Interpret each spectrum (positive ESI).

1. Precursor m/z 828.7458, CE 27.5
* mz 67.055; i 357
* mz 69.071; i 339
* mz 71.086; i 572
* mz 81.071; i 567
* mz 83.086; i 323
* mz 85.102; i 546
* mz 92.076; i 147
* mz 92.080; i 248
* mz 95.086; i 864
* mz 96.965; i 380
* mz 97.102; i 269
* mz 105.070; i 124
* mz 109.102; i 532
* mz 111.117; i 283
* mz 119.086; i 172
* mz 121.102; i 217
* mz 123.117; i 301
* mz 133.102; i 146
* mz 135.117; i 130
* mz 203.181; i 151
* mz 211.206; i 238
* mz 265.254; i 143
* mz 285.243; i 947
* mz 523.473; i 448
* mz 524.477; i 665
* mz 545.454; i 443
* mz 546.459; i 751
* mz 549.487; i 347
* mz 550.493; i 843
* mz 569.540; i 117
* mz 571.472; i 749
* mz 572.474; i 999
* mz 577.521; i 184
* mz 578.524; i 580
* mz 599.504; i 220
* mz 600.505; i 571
Ion formula probably C53H98NO5+. This ion alone may not settle the call. Retention 1234 s.
Assigned peaks: 67.055 = C5H7+; 69.071 = C5H9+; 71.086 = C5H11+; 81.071 = C6H9+; 83.086 = C6H11+; 85.102 = C6H13+; 95.086 = C7H11+; 97.102 = C7H13+; 105.070 = C8H9+; 109.102 = C8H13+; 111.117 = C8H15+; 119.086 = C9H11+; 133.102 = C10H13+; 203.181 = C15H23+; 265.254 = C18H33O+; 285.243 = C17H33O3+; 523.473 = C33H63O4+; 577.521 = C37H69O4+; 599.504 = C39H67O4+

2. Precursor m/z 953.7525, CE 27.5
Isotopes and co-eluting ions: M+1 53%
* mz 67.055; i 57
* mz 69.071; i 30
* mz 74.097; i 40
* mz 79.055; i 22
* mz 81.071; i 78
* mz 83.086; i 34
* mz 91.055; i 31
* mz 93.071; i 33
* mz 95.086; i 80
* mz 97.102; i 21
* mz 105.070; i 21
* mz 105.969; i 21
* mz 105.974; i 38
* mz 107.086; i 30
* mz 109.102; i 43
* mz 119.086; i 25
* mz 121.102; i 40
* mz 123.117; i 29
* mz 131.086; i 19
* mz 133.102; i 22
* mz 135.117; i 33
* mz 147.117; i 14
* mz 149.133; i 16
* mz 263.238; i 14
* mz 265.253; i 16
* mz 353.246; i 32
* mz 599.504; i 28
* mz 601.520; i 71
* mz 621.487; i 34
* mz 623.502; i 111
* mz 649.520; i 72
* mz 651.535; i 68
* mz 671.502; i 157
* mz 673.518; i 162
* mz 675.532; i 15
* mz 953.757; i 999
Low-mass fragments fit 147.117 C11H15+, 133.102 C10H13+, 131.086 C10H11+, 119.086 C9H11+, 109.102 C8H13+, 107.086 C8H11+, 105.070 C8H9+, 97.102 C7H13+, 95.086 C7H11+, 93.071 C7H9+, 91.055 C7H7+, 83.086 C6H11+, 81.071 C6H9+, 79.055 C6H7+, 74.097 C4H12N+, 69.071 C5H9+, 67.055 C5H7+. Possible markers: 91.055 (benzyl or tropylium). Retention 1148 s.

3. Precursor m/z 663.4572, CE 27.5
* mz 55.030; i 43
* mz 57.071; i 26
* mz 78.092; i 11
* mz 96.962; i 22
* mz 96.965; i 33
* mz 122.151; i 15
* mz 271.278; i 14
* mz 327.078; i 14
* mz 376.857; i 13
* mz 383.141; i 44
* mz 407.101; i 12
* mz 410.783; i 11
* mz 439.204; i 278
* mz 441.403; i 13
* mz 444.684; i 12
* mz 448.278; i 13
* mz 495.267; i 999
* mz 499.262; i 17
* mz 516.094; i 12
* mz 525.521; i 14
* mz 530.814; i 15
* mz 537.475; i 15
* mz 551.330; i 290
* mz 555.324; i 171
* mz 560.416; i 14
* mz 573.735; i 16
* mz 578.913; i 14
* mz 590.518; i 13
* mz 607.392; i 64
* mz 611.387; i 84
Likely Tris(2,4-di-tert-butylphenyl)phosphate, CC(C)(C)c1ccc(OP(=O)(Oc2ccc(C(C)(C)C)cc2C(C)(C)C)Oc2ccc(C(C)(C)C)cc2C(C)(C)C)c(C(C)(C)C)c1 (C42H63O4P, [M+H]+). Likely class: Organic phosphoric acids and derivatives. Retention 1226 s.
Chance of each structure for C42H63O4P [M+H]+: Tris(2,4-di-tert-butylphenyl)phosphate, CC(C)(C)c1ccc(OP(=O)(Oc2ccc(C(C)(C)C)cc2C(C)(C)C)Oc2ccc(C(C)(C)C)cc2C(C)(C)C)c(C(C)(C)C)c1 (76%); tris(3,5-ditert-butylphenyl) phosphate, CC(C)(C)c1cc(OP(=O)(Oc2cc(C(C)(C)C)cc(C(C)(C)C)c2)Oc2cc(C(C)(C)C)cc(C(C)(C)C)c2)cc(C(C)(C)C)c1 (4%); something else (20%)
Assigned peaks: 439.204 = C26H32O4P+; 495.267 = C30H40O4P+; 551.330 = C34H48O4P+; 607.392 = C38H56O4P+ (loss of C4H8)

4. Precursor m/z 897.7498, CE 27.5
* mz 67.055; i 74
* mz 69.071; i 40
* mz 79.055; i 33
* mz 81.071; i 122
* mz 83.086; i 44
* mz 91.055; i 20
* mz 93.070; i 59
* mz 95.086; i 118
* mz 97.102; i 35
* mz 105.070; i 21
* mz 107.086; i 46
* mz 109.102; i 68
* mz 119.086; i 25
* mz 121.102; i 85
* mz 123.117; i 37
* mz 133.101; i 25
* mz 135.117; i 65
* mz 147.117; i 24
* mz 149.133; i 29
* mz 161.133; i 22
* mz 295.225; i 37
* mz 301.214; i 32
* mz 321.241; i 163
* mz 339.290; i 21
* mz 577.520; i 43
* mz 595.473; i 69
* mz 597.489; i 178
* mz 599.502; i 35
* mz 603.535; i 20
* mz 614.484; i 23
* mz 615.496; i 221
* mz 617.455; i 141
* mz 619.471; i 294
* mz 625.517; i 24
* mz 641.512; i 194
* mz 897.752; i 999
Composition C55H102NaO7+; not identified further. The spectrum may be mixed. Retention 1021 s.
Assigned peaks: 67.055 = C5H7+; 69.071 = C5H9+; 79.055 = C6H7+; 81.071 = C6H9+; 83.086 = C6H11+; 91.055 = C7H7+; 93.070 = C7H9+; 95.086 = C7H11+; 97.102 = C7H13+; 105.070 = C8H9+; 107.086 = C8H11+; 109.102 = C8H13+; 119.086 = C9H11+; 133.101 = C10H13+; 147.117 = C11H15+; 161.133 = C12H17+; 295.225 = C16H32NaO3+; 321.241 = C18H34NaO3+; 577.520 = C35H70NaO4+; 595.473 = C37H64NaO4+; 597.489 = C37H66NaO4+; 599.502 = C37H68NaO4+; 603.535 = C37H72NaO4+; 897.752 = C55H102NaO7+ (precursor)

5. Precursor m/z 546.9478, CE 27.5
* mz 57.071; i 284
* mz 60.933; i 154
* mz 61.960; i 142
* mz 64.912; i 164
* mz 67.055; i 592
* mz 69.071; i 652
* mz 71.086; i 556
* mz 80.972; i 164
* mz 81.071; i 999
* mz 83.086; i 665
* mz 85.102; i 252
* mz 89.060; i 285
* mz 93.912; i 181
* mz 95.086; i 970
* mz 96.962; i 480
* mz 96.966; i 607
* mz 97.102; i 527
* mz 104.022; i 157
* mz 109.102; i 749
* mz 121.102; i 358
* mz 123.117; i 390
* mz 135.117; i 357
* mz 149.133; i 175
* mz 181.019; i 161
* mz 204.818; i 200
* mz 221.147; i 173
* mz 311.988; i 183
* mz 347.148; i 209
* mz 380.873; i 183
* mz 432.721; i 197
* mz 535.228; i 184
Low-mass fragments fit 109.102 C8H13+, 97.102 C7H13+, 95.086 C7H11+, 89.060 C4H9O2+, 85.102 C6H13+, 83.086 C6H11+, 81.071 C6H9+, 71.086 C5H11+, 69.071 C5H9+, 67.055 C5H7+, 57.071 C4H9+. Possible markers: 89.060 (polyethylene glycol unit). Retention 1232 s.

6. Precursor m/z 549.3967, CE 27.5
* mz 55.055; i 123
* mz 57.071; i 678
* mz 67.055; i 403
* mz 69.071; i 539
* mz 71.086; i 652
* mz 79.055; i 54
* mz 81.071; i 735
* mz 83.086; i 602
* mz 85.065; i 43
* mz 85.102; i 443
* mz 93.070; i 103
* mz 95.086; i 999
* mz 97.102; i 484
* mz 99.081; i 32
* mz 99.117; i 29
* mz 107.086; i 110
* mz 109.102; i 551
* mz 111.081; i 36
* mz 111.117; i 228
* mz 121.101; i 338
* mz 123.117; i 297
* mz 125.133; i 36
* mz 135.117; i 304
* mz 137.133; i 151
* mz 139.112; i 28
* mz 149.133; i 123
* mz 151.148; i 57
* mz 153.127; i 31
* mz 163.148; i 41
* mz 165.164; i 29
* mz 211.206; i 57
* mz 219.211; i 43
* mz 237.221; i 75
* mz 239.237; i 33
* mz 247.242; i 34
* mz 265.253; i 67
Low-mass fragments fit 111.117 C8H15+, 109.102 C8H13+, 107.086 C8H11+, 97.102 C7H13+, 95.086 C7H11+, 93.070 C7H9+, 85.102 C6H13+, 83.086 C6H11+, 81.071 C6H9+, 79.055 C6H7+, 71.086 C5H11+, 69.071 C5H9+, 67.055 C5H7+, 57.071 C4H9+, 55.055 C4H7+. Formula candidates: C36H53O4+ 0.19. The spectrum may be mixed. Retention 1232 s.

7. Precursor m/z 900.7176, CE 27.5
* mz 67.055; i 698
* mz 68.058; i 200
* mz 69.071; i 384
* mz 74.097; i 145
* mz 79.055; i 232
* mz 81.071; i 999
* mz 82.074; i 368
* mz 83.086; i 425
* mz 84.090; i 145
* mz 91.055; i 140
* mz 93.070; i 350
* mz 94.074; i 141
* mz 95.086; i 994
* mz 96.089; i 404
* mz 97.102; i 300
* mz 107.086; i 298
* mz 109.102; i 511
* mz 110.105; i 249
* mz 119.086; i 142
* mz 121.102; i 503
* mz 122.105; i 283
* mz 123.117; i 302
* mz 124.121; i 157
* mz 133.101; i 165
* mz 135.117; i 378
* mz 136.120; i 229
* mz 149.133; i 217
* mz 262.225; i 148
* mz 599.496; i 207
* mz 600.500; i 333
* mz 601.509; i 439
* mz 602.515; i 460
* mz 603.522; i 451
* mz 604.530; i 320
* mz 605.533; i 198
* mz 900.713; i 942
Low-mass fragments fit 133.101 C10H13+, 119.086 C9H11+, 109.102 C8H13+, 107.086 C8H11+, 97.102 C7H13+, 95.086 C7H11+, 93.070 C7H9+, 91.055 C7H7+, 83.086 C6H11+, 81.071 C6H9+, 79.055 C6H7+, 74.097 C4H12N+, 69.071 C5H9+, 67.055 C5H7+. The spectrum may be mixed. Retention 1127 s.

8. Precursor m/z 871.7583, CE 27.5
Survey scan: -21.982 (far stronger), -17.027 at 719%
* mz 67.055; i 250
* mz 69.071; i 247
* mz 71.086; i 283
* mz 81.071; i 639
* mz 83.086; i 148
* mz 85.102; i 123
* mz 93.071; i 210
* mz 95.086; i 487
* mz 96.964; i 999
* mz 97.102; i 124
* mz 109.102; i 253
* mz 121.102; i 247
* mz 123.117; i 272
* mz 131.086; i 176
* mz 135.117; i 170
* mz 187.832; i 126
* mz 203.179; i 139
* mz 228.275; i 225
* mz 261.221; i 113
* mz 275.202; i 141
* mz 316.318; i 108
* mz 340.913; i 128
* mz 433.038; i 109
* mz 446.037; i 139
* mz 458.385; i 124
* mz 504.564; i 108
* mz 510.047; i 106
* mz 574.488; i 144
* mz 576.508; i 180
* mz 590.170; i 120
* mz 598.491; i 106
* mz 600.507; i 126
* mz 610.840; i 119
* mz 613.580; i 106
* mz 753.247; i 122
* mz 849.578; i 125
Composition C55H100NO6+; not identified further. Likely class: Glycerolipids. What was isolated is the M+1 isotope of that ion. Retention 1229 s.

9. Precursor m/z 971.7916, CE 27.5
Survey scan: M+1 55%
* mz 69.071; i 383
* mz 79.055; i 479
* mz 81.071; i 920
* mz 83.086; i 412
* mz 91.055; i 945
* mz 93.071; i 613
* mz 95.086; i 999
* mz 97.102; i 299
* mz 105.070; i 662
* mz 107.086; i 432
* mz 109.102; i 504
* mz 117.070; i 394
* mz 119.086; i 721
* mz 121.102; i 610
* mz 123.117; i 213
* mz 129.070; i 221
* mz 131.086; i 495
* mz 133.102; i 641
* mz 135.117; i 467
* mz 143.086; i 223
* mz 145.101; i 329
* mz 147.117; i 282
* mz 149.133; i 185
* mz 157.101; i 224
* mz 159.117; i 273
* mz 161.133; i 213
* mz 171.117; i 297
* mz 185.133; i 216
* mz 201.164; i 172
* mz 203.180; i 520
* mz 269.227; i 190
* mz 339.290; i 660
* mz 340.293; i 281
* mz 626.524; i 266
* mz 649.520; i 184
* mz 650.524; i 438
Ion formula probably C63H104NO6+. Retention 1106 s.

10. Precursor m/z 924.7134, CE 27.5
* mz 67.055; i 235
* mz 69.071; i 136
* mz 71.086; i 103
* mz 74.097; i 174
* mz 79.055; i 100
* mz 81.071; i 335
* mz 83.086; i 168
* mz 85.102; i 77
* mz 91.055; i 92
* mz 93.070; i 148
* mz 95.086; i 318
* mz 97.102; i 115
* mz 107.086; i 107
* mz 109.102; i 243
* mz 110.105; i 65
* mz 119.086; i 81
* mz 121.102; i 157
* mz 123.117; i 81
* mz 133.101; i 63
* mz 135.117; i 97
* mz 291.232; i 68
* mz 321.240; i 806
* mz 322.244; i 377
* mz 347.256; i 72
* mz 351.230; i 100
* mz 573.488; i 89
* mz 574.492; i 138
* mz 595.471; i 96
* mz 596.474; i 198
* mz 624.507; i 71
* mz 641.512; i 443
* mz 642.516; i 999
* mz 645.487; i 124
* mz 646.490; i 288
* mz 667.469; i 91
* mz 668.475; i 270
Low-mass fragments fit 133.101 C10H13+, 119.086 C9H11+, 109.102 C8H13+, 107.086 C8H11+, 97.102 C7H13+, 95.086 C7H11+, 93.070 C7H9+, 91.055 C7H7+, 85.102 C6H13+, 83.086 C6H11+, 81.071 C6H9+, 79.055 C6H7+, 74.097 C4H12N+, 71.086 C5H11+, 69.071 C5H9+, 67.055 C5H7+. The spectrum may be mixed. Retention 1091 s.

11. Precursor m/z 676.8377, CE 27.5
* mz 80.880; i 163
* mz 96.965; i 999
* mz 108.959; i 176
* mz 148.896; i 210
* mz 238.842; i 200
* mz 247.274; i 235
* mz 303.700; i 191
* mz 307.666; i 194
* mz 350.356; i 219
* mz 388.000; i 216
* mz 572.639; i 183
Reads as inorganic or metal-containing ion. Retention 1232 s.

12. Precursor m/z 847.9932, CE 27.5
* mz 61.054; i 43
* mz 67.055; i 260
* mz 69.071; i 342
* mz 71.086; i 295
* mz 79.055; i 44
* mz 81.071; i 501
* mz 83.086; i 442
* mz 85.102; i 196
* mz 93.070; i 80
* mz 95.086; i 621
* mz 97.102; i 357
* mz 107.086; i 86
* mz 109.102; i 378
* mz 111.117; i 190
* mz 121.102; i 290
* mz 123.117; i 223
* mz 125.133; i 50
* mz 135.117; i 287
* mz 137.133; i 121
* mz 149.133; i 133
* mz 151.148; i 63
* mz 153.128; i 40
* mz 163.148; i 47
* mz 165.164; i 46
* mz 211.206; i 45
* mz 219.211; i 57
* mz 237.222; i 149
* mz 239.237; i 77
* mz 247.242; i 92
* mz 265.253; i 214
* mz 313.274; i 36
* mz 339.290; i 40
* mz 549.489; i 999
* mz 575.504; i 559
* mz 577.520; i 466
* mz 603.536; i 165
Low-mass fragments fit 151.148 C11H19+, 111.117 C8H15+, 109.102 C8H13+, 107.086 C8H11+, 97.102 C7H13+, 95.086 C7H11+, 93.070 C7H9+, 85.102 C6H13+, 83.086 C6H11+, 81.071 C6H9+, 71.086 C5H11+, 69.071 C5H9+, 67.055 C5H7+. The spectrum may be mixed. Retention 1234 s.

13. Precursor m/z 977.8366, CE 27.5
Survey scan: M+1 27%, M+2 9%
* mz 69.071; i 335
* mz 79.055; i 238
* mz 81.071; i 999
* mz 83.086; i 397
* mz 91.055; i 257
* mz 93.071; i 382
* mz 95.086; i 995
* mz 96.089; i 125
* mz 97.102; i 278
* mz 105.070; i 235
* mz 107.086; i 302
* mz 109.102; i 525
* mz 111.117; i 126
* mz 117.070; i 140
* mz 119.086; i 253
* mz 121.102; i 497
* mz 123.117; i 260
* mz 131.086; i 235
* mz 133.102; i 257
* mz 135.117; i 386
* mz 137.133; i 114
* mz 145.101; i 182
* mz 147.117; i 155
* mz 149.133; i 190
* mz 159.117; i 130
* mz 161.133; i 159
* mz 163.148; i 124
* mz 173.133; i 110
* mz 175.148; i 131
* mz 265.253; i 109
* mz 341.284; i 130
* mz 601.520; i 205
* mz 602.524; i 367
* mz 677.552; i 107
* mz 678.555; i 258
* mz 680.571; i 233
Ion formula probably C63H110NO6+. Retention 1202 s.

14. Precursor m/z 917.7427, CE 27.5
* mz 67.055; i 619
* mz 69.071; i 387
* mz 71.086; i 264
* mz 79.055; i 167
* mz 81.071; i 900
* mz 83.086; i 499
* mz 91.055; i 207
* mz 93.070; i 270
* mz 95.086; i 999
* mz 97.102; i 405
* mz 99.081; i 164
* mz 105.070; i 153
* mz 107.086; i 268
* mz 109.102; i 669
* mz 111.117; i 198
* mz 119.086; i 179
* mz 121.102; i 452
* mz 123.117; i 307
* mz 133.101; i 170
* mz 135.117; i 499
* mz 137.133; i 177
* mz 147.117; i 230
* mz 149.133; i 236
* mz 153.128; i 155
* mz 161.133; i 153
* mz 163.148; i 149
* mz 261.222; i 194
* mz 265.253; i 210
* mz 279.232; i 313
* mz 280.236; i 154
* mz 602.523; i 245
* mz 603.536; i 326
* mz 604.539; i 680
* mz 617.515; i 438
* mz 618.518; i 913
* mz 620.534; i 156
Low-mass fragments fit 163.148 C12H19+, 161.133 C12H17+, 147.117 C11H15+, 133.101 C10H13+, 119.086 C9H11+, 111.117 C8H15+, 109.102 C8H13+, 107.086 C8H11+, 105.070 C8H9+, 99.081 C6H11O+, 97.102 C7H13+, 95.086 C7H11+, 93.070 C7H9+, 91.055 C7H7+, 83.086 C6H11+, 81.071 C6H9+, 79.055 C6H7+, 71.086 C5H11+, 69.071 C5H9+, 67.055 C5H7+. Possible markers: 91.055 (benzyl or tropylium). The spectrum may be mixed. Retention 1051 s.

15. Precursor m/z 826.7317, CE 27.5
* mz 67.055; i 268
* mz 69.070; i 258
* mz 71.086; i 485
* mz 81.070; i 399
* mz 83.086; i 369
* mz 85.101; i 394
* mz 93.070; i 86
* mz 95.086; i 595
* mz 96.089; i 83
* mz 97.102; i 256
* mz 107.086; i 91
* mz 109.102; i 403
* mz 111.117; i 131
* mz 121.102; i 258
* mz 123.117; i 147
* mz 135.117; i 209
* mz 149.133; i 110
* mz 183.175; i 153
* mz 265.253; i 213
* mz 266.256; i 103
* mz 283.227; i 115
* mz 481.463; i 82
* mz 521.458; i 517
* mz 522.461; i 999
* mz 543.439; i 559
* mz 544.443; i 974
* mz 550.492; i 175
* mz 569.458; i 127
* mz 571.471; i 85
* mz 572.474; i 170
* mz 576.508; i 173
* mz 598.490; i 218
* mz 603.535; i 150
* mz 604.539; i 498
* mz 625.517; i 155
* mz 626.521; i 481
Low-mass fragments fit 111.117 C8H15+, 109.102 C8H13+, 107.086 C8H11+, 97.102 C7H13+, 95.086 C7H11+, 93.070 C7H9+, 85.101 C6H13+, 83.086 C6H11+, 81.070 C6H9+, 71.086 C5H11+, 69.070 C5H9+, 67.055 C5H7+. The spectrum may be mixed. Retention 1159 s.

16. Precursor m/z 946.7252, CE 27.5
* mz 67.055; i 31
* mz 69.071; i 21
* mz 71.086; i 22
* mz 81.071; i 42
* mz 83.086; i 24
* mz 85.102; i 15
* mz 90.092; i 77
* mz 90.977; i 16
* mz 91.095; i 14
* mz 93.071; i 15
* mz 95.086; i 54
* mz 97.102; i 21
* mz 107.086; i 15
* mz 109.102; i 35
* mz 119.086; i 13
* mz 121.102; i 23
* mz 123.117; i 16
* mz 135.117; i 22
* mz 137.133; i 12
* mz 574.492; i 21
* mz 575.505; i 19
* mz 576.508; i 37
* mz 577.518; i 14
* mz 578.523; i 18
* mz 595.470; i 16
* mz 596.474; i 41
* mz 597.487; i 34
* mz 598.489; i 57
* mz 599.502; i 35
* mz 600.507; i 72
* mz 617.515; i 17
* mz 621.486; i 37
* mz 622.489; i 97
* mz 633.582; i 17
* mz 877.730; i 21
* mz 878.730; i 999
Low-mass fragments fit 95.086 C7H11+, 90.092 C4H12NO+. Retention 1190 s.

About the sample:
Species: Homo sapiens
Instrument: Thermo Q Exactive Orbitrap
Material: adipose tissue
Extract: hexane phase (neutral lipids)
Clinical group: healthy
Sample: extraction phase: HEX; chromatography: Reversed phase; Thermo Accucore C18 (150 x 2.1mm,2.6um); sample source: Abdominal WAT
Study: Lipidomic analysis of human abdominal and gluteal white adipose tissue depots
